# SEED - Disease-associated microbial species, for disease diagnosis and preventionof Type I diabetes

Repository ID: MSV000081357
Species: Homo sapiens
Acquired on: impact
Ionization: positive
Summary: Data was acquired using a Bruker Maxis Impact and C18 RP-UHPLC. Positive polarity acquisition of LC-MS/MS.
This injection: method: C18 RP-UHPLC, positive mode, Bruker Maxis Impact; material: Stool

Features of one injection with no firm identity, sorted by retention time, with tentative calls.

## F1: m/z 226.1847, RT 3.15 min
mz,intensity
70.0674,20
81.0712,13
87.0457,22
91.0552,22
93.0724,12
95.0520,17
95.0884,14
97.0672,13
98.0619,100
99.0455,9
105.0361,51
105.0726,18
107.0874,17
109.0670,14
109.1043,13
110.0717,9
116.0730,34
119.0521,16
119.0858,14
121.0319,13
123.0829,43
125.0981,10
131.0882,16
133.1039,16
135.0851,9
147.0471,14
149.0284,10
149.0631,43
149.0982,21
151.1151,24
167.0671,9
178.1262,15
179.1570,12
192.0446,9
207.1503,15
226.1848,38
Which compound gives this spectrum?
By mass alone: 125.0981 C8H13O+, 107.0874 C8H11+, 98.0619 C5H8NO+. Formula: undetermined. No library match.

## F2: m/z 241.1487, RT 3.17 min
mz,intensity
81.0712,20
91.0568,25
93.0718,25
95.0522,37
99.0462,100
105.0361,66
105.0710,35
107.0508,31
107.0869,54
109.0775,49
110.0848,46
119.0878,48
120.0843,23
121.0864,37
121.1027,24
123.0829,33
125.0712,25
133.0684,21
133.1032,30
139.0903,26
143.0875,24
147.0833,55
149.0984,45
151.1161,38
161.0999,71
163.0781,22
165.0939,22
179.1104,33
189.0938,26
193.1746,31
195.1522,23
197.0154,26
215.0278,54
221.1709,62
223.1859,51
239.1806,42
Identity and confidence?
By mass alone: 121.1027 C9H13+, 109.0775 C6H9N2+, 107.0869 C8H11+, 93.0718 C7H9+, 81.0712 C6H9+. Formula: undetermined. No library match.

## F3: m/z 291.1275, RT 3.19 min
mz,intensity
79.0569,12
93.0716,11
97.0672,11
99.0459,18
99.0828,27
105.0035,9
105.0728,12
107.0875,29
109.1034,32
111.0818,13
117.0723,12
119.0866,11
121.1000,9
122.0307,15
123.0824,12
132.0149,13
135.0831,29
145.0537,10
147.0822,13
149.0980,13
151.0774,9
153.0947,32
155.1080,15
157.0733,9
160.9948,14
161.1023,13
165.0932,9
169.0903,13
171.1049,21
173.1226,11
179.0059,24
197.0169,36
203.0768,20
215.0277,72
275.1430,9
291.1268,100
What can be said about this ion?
By mass alone: 123.0824 C8H11O+, 107.0875 C8H11+, 99.0459 C5H7O2+, 93.0716 C7H9+. Formula: undetermined. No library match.

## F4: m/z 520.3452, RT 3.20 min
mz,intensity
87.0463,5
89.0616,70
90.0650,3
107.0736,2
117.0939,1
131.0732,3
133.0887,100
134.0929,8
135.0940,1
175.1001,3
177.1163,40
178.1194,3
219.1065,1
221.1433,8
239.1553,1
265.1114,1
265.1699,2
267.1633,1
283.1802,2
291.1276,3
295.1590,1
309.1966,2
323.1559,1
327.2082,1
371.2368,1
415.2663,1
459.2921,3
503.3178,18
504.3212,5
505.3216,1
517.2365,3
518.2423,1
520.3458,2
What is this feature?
Precursor loses NH3 to 503.3178. By mass alone: 89.0616 C4H9O2+. Formula: undetermined. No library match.

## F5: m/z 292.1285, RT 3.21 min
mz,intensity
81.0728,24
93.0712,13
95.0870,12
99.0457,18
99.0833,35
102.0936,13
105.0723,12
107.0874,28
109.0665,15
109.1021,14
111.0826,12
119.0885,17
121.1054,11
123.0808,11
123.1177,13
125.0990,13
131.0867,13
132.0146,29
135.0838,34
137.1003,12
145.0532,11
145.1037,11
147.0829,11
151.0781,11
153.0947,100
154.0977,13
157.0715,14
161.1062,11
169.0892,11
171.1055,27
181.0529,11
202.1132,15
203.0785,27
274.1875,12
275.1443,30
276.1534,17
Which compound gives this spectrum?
By mass alone: 123.1177 C9H15+, 109.1021 C8H13+, 109.0665 C7H9O+, 107.0874 C8H11+, 95.0870 C7H11+, 93.0712 C7H9+. Formula: undetermined. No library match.

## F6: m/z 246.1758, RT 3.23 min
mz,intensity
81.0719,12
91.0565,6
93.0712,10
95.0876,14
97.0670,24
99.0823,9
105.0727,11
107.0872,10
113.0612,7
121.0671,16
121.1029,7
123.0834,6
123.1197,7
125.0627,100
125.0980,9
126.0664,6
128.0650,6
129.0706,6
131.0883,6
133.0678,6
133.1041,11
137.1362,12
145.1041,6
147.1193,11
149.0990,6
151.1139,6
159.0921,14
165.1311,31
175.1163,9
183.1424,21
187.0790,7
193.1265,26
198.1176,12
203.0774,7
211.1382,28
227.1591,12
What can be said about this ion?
Precursor loses H2O + NH3 to 211.1382. By mass alone: 95.0876 C7H11+, 81.0719 C6H9+. Formula: undetermined. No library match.

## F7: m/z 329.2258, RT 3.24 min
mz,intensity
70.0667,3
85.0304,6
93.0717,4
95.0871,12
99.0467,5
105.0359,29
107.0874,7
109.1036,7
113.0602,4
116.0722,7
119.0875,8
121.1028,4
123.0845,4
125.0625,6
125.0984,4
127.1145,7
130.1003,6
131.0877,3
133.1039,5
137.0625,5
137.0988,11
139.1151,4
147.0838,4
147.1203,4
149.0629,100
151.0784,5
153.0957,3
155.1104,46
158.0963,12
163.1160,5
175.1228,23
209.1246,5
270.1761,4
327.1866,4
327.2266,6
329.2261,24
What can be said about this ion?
By mass alone: 116.0722 C5H10NO2+, 107.0874 C8H11+, 95.0871 C7H11+, 85.0304 C4H5O2+. Formula: undetermined. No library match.

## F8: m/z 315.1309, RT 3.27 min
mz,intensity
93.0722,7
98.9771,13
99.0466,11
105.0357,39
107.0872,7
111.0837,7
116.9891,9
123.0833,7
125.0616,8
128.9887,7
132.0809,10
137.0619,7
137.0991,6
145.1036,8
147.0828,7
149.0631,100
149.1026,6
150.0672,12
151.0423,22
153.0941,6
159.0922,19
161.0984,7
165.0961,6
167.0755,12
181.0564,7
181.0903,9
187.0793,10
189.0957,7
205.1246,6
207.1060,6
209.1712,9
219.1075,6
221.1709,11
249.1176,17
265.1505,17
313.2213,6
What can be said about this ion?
By mass alone: 125.0616 C7H9O2+, 107.0872 C8H11+. Formula: undetermined. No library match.

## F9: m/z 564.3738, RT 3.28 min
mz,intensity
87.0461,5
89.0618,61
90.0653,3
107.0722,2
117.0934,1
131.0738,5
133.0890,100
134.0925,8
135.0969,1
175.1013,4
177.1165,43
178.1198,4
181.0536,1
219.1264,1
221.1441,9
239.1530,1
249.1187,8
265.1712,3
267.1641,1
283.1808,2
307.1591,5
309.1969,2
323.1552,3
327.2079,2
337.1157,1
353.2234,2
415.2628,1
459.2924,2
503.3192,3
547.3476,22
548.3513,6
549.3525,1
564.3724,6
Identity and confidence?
Precursor loses NH3 to 547.3476. By mass alone: 87.0461 C4H7O2+. Formula: undetermined. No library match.

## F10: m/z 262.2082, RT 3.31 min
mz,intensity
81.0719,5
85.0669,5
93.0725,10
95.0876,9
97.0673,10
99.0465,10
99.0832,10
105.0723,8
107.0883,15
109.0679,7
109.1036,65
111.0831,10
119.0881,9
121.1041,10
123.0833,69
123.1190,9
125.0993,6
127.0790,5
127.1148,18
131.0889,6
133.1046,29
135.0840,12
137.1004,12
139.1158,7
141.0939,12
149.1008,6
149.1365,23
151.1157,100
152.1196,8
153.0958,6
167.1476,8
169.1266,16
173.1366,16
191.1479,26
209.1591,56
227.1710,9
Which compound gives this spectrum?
Formula: undetermined. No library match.

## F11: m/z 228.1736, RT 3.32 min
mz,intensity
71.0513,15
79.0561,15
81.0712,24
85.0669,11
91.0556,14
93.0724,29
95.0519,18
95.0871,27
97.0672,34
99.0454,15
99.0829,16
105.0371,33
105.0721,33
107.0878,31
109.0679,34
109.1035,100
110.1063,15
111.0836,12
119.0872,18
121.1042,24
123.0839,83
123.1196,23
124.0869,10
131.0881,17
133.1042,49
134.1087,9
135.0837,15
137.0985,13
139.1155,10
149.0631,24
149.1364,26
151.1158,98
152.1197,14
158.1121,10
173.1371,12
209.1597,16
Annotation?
By mass alone: 95.0871 C7H11+, 81.0712 C6H9+, 79.0561 C6H7+. Formula: undetermined. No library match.

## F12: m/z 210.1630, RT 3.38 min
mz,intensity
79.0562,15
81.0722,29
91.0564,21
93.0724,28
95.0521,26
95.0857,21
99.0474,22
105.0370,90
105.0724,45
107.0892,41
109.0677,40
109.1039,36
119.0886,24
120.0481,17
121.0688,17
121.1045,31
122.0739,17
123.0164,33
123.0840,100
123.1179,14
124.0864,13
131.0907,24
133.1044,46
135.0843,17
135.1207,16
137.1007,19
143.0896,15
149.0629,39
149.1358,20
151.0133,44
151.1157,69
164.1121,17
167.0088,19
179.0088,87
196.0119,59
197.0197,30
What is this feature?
By mass alone: 123.1179 C9H15+, 79.0562 C6H7+. Formula: undetermined. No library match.

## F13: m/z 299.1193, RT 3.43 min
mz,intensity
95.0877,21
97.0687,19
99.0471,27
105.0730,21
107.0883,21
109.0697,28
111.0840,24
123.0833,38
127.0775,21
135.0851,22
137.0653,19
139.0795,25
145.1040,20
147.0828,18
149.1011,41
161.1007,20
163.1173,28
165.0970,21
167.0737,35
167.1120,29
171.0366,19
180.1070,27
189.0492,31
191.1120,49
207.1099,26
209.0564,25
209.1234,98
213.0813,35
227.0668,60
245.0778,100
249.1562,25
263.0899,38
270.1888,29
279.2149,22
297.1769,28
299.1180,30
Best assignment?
Precursor loses C6H10O5 to 137.0653. Formula: undetermined. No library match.

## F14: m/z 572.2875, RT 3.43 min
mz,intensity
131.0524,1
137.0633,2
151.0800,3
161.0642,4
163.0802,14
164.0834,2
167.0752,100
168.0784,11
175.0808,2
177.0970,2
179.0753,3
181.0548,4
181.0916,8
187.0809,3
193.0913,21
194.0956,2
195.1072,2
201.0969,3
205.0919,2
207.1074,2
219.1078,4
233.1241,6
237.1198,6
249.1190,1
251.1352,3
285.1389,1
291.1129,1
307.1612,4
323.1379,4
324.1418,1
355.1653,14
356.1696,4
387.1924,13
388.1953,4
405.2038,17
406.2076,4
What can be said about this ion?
Candidate ion formulas, none certain: C28H46NO9S+ 0.15. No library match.

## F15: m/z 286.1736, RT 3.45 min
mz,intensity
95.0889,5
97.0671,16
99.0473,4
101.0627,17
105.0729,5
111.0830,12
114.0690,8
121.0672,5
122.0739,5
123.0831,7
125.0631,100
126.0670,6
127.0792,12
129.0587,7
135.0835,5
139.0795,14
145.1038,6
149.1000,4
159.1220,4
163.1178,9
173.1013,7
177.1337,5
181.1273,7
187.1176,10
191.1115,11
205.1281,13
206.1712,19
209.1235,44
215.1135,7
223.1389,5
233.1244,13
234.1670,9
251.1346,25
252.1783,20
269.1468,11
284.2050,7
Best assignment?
Precursor loses NH3 to 269.1468, H2O + NH3 to 251.1346. Formula: undetermined. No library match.

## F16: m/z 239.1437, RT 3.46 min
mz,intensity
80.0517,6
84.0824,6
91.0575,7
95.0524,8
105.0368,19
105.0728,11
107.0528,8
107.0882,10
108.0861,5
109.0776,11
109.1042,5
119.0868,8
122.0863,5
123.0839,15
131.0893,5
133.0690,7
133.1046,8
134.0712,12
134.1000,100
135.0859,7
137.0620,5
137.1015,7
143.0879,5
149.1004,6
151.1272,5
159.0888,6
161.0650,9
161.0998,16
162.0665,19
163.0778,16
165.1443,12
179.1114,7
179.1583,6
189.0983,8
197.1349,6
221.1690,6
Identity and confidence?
Precursor loses C2H2O3 to 165.1443. Formula: undetermined. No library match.
